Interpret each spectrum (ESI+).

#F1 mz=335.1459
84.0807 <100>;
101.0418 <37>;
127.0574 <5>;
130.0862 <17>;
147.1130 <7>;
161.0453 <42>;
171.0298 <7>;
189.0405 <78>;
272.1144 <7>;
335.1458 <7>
Likely Lipoyllysine, NC(CCCCNC(=O)CCCCC1CCSS1)C(=O)O (C14H26N2O3S2, [M+H]+). (p = 0.72). tR 277 s.
Possible structures for C14H26N2O3S2 [M+H]+ (probability): Lipoyllysine, NC(CCCCNC(=O)CCCCC1CCSS1)C(=O)O: 0.72 | 6-amino-2-[5-(dithiolan-3-yl)pentanoylamino]hexanoic acid, NCCCCC(NC(=O)CCCCC1CCSS1)C(=O)O: 0.04 | other: 0.24
Peak assignments: m/z 84.0807 C5H10N+ | m/z 101.0418 C5H9S+ | m/z 127.0574 C7H11S+ | m/z 130.0862 C6H12NO2+ (piece *CCCCC(N)C(=O)O) | m/z 147.1130 C6H15N2O2+ (piece *NCCCCC(N)C(=O)O) | m/z 161.0453 C7H13S2+ (piece *CCCCC1CCSS1) | m/z 171.0298 C8H11S2+ | m/z 189.0405 C8H13OS2+ (piece *C(=O)CCCCC1CCSS1) | m/z 335.1458 C14H27N2O3S2+ precursor

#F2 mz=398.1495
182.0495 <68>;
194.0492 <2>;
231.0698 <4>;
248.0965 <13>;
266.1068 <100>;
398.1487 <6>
Likely 2-Methylthioribosyl-trans-zeatin, CSc1nc(NCC=C(C)CO)c2ncn(C3OC(CO)C(O)C3O)c2n1 (C16H23N5O5S, [M+H]+). (p = 0.71). tR 281 s.
Possible structures for C16H23N5O5S [M+H]+ (probability): 2-Methylthioribosyl-trans-zeatin, CSc1nc(NCC=C(C)CO)c2ncn(C3OC(CO)C(O)C3O)c2n1: 0.71 | other: 0.29
Peak assignments: m/z 182.0495 C6H8N5S+ | m/z 231.0698 C11H11N4S+ | m/z 248.0965 C11H14N5S+ | m/z 266.1068 C11H16N5OS+ (piece *n1cnc2c(NCC=C(C)CO)nc(SC)nc21) | m/z 398.1487 C16H24N5O5S+ precursor

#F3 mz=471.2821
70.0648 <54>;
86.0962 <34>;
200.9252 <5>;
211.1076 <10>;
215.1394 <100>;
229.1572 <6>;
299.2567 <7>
Likely formula C22H38N4O7 ([M+H]+, ion C22H39N4O7+). (p = 0.74). tR 287 s.
Possible structures for C22H38N4O7 [M+H]+ (probability): CCC(C)C(N)C(=O)NC(CCC(=O)O)C(=O)N1CCCC1C(=O)NC(C(=O)O)C(C)CC (in silico): 0.05 | CCC(C)C(NC(=O)C1CCCN1C(=O)C(CCC(=O)O)NC(=O)C(N)CC(C)C)C(=O)O (in silico): 0.04 | CCC(C)C(N)C(=O)NC(CCC(=O)O)C(=O)N1CCCC1C(=O)NC(CC(C)C)C(=O)O (in silico): 0.03 | other: 0.88
Peak assignments: m/z 70.0648 C4H8N+ | m/z 86.0962 C5H12N+ | m/z 211.1076 C10H15N2O3+ | m/z 215.1394 C10H19N2O3+

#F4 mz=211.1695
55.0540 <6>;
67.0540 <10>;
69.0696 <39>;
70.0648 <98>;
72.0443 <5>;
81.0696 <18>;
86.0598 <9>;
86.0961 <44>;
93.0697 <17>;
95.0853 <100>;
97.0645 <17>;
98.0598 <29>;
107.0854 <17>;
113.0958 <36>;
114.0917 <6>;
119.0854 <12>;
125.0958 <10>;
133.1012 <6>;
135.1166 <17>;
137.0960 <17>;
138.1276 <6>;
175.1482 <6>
By mass alone: 138.1276 C9H16N+, 137.0960 C9H13O+, 135.1166 C10H15+, 125.0958 C8H13O+, 113.0958 C7H13O+, 107.0854 C8H11+, 97.0645 C6H9O+, 95.0853 C7H11+, 93.0697 C7H9+, 81.0696 C6H9+, 69.0696 C5H9+, 67.0540 C5H7+, 55.0540 C4H7+. No confident formula. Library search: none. tR 289 s.

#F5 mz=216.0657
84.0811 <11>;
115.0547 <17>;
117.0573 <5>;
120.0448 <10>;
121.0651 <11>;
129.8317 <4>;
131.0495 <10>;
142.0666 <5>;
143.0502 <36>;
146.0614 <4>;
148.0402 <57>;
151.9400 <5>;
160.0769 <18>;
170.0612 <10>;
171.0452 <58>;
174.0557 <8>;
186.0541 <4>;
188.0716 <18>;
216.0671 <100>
Mass differences fit C2H2O to 174.0557. By mass alone: 121.0651 C8H9O+. No confident formula. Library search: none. tR 296 s.

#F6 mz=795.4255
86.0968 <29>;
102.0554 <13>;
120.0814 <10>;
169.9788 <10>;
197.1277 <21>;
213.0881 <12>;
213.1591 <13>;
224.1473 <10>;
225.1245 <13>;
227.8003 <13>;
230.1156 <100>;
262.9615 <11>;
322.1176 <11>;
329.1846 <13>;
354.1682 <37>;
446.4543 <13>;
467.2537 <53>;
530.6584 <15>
Likely formula C36H58N8O12 ([M+H]+, ion C36H59N8O12+). Class: Polypeptides. (p = 0.85). tR 298 s.
Peak assignments: m/z 86.0968 C5H12N+ | m/z 102.0554 C4H8NO2+ | m/z 120.0814 C8H10N+ | m/z 197.1277 C10H17N2O2+ | m/z 213.0881 C10H9N6+ | m/z 213.1591 C11H21N2O2+ | m/z 322.1176 C18H16N3O3+ | m/z 329.1846 C19H25N2O3+ | m/z 354.1682 C19H22N4O3+• | m/z 467.2537 C27H35N2O5+

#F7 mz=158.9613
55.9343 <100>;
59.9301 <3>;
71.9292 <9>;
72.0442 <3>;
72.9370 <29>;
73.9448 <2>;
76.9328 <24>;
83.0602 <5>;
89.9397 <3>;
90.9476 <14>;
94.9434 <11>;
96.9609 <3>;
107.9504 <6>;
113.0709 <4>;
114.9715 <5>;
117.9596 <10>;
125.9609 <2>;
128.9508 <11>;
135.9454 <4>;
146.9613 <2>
Likely inorganic or metal-containing ion. (p = 0.80). tR 303 s.

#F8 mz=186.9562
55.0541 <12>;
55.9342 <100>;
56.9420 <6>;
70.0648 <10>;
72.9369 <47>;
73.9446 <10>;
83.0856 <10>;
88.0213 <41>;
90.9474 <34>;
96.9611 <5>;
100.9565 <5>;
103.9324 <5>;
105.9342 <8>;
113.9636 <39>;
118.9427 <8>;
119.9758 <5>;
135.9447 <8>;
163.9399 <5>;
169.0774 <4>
Likely inorganic or metal-containing ion. (p = 0.80). tR 306 s.

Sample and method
Source: Amycolatopsis japonicum
MS platform: Orbitrap ID-X
Preparation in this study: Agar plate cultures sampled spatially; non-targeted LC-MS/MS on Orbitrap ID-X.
Setting: agar plate
Genotype: EDDS gene deletion mutant
Dataset: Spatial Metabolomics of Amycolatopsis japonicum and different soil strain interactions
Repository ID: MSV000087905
